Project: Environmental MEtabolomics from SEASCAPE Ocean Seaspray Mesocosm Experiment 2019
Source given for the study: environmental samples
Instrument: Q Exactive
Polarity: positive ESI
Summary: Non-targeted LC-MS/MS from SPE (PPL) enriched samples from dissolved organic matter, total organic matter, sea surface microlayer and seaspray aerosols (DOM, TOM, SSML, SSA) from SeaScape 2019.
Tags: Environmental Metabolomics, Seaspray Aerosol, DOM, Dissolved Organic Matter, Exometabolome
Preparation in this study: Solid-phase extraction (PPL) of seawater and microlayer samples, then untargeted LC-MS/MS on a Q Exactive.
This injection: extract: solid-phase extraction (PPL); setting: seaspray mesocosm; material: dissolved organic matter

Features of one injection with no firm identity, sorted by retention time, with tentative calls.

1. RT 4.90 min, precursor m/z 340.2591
strong (>30%): 209.1646 [C12H21N2O+] 227.1752 [C12H23N2O2+] 322.2486 [C18H32N3O2+ loss of H2O] 340.2591 [C18H34N3O3+ (precursor)]
medium (5-30%): 96.0805 [C6H10N+] 114.0911 [C6H12NO+] 210.1677 226.1912 [C12H24N3O+] 323.2523
weak (<5%): 113.1071 [C6H13N2+] 208.1807 213.1958 228.1590 228.1784
Annotation?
[M+H]+ of C18H33N3O3, probably O=C1CCCCCNC(=O)CCCCCNC(=O)CCCCCN1. Class: Lactams. Confidence 0.75.
Possible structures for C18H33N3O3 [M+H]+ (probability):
O=C1CCCCCNC(=O)CCCCCNC(=O)CCCCCN1, p=0.75
not listed, p=0.25

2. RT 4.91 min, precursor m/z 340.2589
strong (>30%): 209.1649 [C12H21N2O+] 227.1755 [C12H23N2O2+] 322.2490 [C18H32N3O2+ loss of H2O] 340.2595 [C18H34N3O3+ (precursor)]
medium (5-30%): 96.0806 [C6H10N+] 114.0912 [C6H12NO+] 210.1681 226.1914 [C12H24N3O+] 323.2527
weak (<5%): 113.1072 [C6H13N2+] 208.1806 213.1962 228.1594 228.1792
Annotation?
[M+H]+ of C18H33N3O3, probably O=C1CCCCCNC(=O)CCCCCNC(=O)CCCCCN1. Confidence 0.75.
Possible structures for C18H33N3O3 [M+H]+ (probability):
O=C1CCCCCNC(=O)CCCCCNC(=O)CCCCCN1, p=0.75
not listed, p=0.25

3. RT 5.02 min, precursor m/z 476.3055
strong (>30%): 89.0593 [C4H9O2+] 133.0855 [C6H13O3+]
medium (5-30%): 106.0696 205.1823 305.0880 330.3597 393.8604 414.0874 439.4135
What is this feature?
[M+NH4]+ of C20H42O11, probably decaethylene glycol, OCCOCCOCCOCCOCCOCCOCCOCCOCCOCCO. Class: Organooxygen compounds. Confidence 0.85.
Possible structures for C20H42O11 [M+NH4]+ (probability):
decaethylene glycol, OCCOCCOCCOCCOCCOCCOCCOCCOCCOCCO, p=0.85
not listed, p=0.15

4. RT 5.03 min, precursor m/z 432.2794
strong (>30%): 89.0594 [C4H9O2+] 133.0857 [C6H13O3+]
medium (5-30%): 87.0437 [C4H7O2+] 107.0701 [C4H11O3+] 122.0711 177.1123 [C8H17O4+]
weak (<5%): 414.1592 415.1463
What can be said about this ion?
[M+NH4]+ of C18H38O10, probably Nonaethylene glycol, OCCOCCOCCOCCOCCOCCOCCOCCOCCO. Class: Organooxygen compounds. Confidence 0.86.
Possible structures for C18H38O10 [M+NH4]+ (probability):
Nonaethylene glycol, OCCOCCOCCOCCOCCOCCOCCOCCOCCO, p=0.86
not listed, p=0.14

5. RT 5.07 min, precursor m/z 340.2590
strong (>30%): 209.1648 [C12H21N2O+] 227.1754 [C12H23N2O2+] 322.2488 [C18H32N3O2+ loss of H2O] 340.2593 [C18H34N3O3+ (precursor)]
medium (5-30%): 96.0806 [C6H10N+] 114.0912 [C6H12NO+] 210.1679 226.1913 [C12H24N3O+] 323.2526
weak (<5%): 113.1072 [C6H13N2+] 208.1805 213.1959 228.1593 228.1788
Identity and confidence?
[M+H]+ of C18H33N3O3, probably O=C1CCCCCNC(=O)CCCCCNC(=O)CCCCCN1. Class: Lactams. Confidence 0.75.
Possible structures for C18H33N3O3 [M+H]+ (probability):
O=C1CCCCCNC(=O)CCCCCNC(=O)CCCCCN1, p=0.75
not listed, p=0.25

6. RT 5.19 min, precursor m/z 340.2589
strong (>30%): 209.1646 [C12H21N2O+] 227.1752 [C12H23N2O2+] 322.2485 [C18H32N3O2+ loss of H2O] 340.2590 [C18H34N3O3+ (precursor)]
medium (5-30%): 96.0805 [C6H10N+] 114.0911 [C6H12NO+] 210.1678 226.1912 [C12H24N3O+] 323.2521
weak (<5%): 113.1071 [C6H13N2+] 208.1801 213.1955 228.1590 228.1785
Best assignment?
[M+H]+ of C18H33N3O3, probably O=C1CCCCCNC(=O)CCCCCNC(=O)CCCCCN1. Confidence 0.75.
Possible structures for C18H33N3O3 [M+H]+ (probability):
O=C1CCCCCNC(=O)CCCCCNC(=O)CCCCCN1, p=0.75
not listed, p=0.25

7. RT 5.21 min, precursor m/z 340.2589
strong (>30%): 209.1649 [C12H21N2O+] 227.1755 [C12H23N2O2+] 322.2489 [C18H32N3O2+ loss of H2O] 340.2594 [C18H34N3O3+ (precursor)]
medium (5-30%): 96.0806 [C6H10N+] 114.0912 [C6H12NO+] 210.1679 226.1914 [C12H24N3O+] 323.2526
weak (<5%): 113.1072 [C6H13N2+] 115.0753 213.1961 228.1592 228.1789
What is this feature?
[M+H]+ of C18H33N3O3, probably O=C1CCCCCNC(=O)CCCCCNC(=O)CCCCCN1. Class: Lactams. Confidence 0.75.
Possible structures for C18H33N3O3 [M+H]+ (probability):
O=C1CCCCCNC(=O)CCCCCNC(=O)CCCCCN1, p=0.75
not listed, p=0.25

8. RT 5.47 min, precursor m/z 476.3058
strong (>30%): 89.0595 [C4H9O2+] 133.0858 [C6H13O3+]
medium (5-30%): 87.0432 [C4H7O2+] 447.9054 458.2554
What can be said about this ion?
[M+NH4]+ of C20H42O11, probably decaethylene glycol, OCCOCCOCCOCCOCCOCCOCCOCCOCCOCCO. Class: Organooxygen compounds. Confidence 0.89.
Possible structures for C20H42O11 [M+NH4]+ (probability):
decaethylene glycol, OCCOCCOCCOCCOCCOCCOCCOCCOCCOCCO, p=0.89
COC(COCCOCCOCCOCCOCCOCCOCCOCCO)OC, p=0.05
not listed, p=0.06
